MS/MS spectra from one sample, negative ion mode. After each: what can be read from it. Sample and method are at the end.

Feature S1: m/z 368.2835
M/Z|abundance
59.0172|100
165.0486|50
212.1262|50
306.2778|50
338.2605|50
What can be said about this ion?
Best ion formula, uncertain: C21H38NO4-. A better scan would help confirm this. Much of the strong signal is not assigned to this ion. RT = 137 s

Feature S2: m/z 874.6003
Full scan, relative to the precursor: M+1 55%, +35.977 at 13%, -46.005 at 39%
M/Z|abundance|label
327.2316|12|
728.5601|13|
800.5619|100|
801.5482|11|C47H78O8P- (loss of C3H7NO)
802.5908|27|
803.5544|6|C47H80O8P- (loss of C3H5NO)
Annotation?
Best ion formula, uncertain: C50H85NO9P-. Estimated probability 0.63. RT = 137 s

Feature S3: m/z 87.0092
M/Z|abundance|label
41.0042|100|C2HO- (loss of CH2O2)
41.0087|50|
Identity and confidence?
The ion is C3H3O3-. A better scan would help confirm this. Estimated probability 0.97. RT = 137 s

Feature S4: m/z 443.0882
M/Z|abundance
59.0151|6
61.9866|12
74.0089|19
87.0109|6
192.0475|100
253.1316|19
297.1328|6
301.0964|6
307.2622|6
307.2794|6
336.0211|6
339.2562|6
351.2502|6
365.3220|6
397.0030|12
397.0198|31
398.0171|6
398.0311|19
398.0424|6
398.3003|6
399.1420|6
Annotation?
Low-mass fragments fit 59.0151 C2H3O2-. The spectrum may be mixed. RT = 136 s

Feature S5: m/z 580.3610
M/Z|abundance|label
61.9877|5|
192.0456|15|
281.2536|45|
282.2583|8|
418.2844|5|
506.3221|100|C25H49NO7P- (loss of C3H6O2)
507.3281|5|
Identity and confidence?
Tentatively the lipid LPC 18:1 (C26H52NO7P, [M+CH3COO]-). Estimated probability 0.55. RT = 133 s

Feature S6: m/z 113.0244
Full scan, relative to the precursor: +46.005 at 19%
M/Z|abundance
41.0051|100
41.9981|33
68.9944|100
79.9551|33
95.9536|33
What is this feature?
Best ion formula, uncertain: C5H5O3-. A better scan would help confirm this. Much of the strong signal is not assigned to this ion. RT = 137 s

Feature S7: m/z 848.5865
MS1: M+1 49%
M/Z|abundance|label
61.9877|4|
327.2316|15|
728.5601|4|C41H79NO7P-
774.5371|100|C45H77NO7P- (loss of C3H6O2)
775.5659|10|
802.5709|8|C47H81NO7P- (loss of CH2O2)
831.4838|10|
848.5801|16|precursor
Best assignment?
Tentatively the lipid PS O-42:6 (C48H84NO9P, [M-H]-). A better scan would help confirm this. Estimated probability 0.54. RT = 138 s

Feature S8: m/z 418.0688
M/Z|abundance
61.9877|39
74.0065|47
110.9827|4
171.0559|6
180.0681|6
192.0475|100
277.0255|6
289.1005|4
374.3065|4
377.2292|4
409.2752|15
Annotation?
Formula candidates: C16H15F3N3O5S- (score 0.36, explains 81%). RT = 133 s

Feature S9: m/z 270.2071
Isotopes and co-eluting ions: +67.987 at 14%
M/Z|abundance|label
88.0402|100|C3H6NO2-
135.0298|50|
178.0318|50|
Which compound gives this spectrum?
C15H28NO3-; most likely C15H29NO3 as [M-H]-. No structure assigned. Estimated probability 0.78. RT = 136 s.
Structure candidates for C15H29NO3 [M-H]-, most likely first: N-Dodecanoyl-N-methylglycine, CCCCCCCCCCCC(=O)N(C)CC(=O)O 36%; 2-(dodecanoylamino)propanoic acid, CCCCCCCCCCCC(=O)NC(C)C(=O)O 14%; something else 50%

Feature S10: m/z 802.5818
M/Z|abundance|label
253.2165|3|C16H29O2-
281.2488|8|C18H33O2-
283.2365|4|
303.2312|5|C20H31O2-
327.2291|42|C15H36O5P-
328.2313|3|
329.2453|17|
466.3383|4|
492.3405|4|
702.5359|19|
728.5487|51|
729.5503|3|
752.5460|6|
774.5449|10|C45H77NO7P- (loss of C2H4)
776.5563|69|C45H79NO7P- (loss of C2H2)
777.5708|6|
802.5748|100|precursor
Identity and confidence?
Best ion formula, uncertain: C47H81NO7P-. A better scan would help confirm this. Estimated probability 0.71. RT = 138 s

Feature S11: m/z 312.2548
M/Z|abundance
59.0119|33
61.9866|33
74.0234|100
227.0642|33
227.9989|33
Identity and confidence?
Best ion formula, uncertain: C18H34NO3-. Much of the strong signal is not assigned to this ion. RT = 134 s

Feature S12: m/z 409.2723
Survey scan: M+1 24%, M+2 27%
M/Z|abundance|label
59.0162|2|
61.9866|2|
78.9594|10|O3P-
110.9857|34|CH4O4P-
116.9251|2|
152.9894|2|
153.0033|2|
167.0095|3|
192.0514|3|
203.0869|2|
255.2285|2|
377.2046|2|
377.2455|15|C19H38O5P- (loss of CH4O)
378.2505|2|
409.2724|100|precursor
Identity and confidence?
Best ion formula, uncertain: C20H42O6P-. A better scan would help confirm this. Estimated probability 0.82. RT = 133 s.
Structure candidates for C20H43O6P [M-H]-, most likely first: mlpa(O-16:0), CCCCCCCCCCCCCCCCOCC(O)COP(=O)(O)OC 9%; 2,3-dioctoxypropyl methyl hydrogen phosphate, CCCCCCCCOCC(COP(=O)(O)OC)OCCCCCCCC 5%; something else 86%

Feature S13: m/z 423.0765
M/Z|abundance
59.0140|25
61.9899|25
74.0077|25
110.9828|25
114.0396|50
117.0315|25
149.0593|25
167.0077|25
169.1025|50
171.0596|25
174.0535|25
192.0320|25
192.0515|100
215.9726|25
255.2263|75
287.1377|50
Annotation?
Low-mass fragments fit 169.1025 C13H13-, 59.0140 C2H3O2-. The spectrum may be mixed. RT = 134 s

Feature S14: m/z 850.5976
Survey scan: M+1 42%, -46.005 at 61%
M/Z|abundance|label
327.2316|13|
329.2479|8|C22H33O2-
774.5410|42|C45H77NO7P- (loss of C3H8O2)
775.5347|5|
776.5602|100|C45H79NO7P- (loss of C3H6O2)
777.5629|9|
848.5719|7|
848.6006|5|
Annotation?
The ion is C48H85NO9P-. A better scan would help confirm this. Estimated probability 0.96. RT = 138 s

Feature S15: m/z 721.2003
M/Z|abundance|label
78.9631|7|
114.0411|7|
153.0016|7|
192.0475|33|
250.0626|7|C14H8N3O2-
257.2258|13|C19H29-
259.2354|7|
281.2441|7|
283.2578|7|
287.1423|13|
289.1005|20|
301.2184|100|C20H29O2-
302.2166|33|
303.2337|27|
311.0844|7|
355.0685|20|
365.1045|7|
387.0875|13|
387.1124|20|
388.1000|7|
389.0417|7|
389.0612|13|
417.2419|27|
417.2591|7|
419.2620|7|
436.2563|7|
436.2798|13|
514.0886|7|
514.1236|13|
580.1506|13|C24H27BrN11O2-
646.4764|7|
647.4736|13|
647.5058|13|
677.1790|7|
691.3741|7|
721.2021|68|precursor
Which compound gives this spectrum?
Best ion formula, uncertain: C30H34BrN12O5-. A better scan would help confirm this. Estimated probability 0.72. RT = 132 s.
Structure candidates for C30H35BrN12O5 [M-H]-, most likely first: Brostallicin, C=C(Br)C(=O)Nc1cc(C(=O)Nc2cc(C(=O)Nc3cc(C(=O)Nc4cc(C(=O)NCCNC(=N)N)n(C)c4)n(C)c3)n(C)c2)n(C)c1 16%; something else 84%

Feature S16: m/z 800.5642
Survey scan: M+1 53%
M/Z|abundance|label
283.2459|8|
327.2291|38|C15H36O5P-
328.2288|2|C21H30NO2-
472.3229|2|
490.3316|4|
718.4951|2|C45H69NO4P- (loss of C2H10O3)
726.5438|8|
727.5364|2|
750.5353|4|
750.5584|6|
798.0393|3|
800.5540|100|precursor
What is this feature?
C47H79NO7P-; most likely C47H80NO7P as [M-H]-. No structure assigned. A better scan would help confirm this. Estimated probability 0.71. RT = 137 s

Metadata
Sample origin: Homo sapiens
Instrument: ABI Sciex 6600 TripleTOF
Strain: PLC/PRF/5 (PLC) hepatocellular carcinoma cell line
Genotype: wild type
Material: Cultured cells
Sample: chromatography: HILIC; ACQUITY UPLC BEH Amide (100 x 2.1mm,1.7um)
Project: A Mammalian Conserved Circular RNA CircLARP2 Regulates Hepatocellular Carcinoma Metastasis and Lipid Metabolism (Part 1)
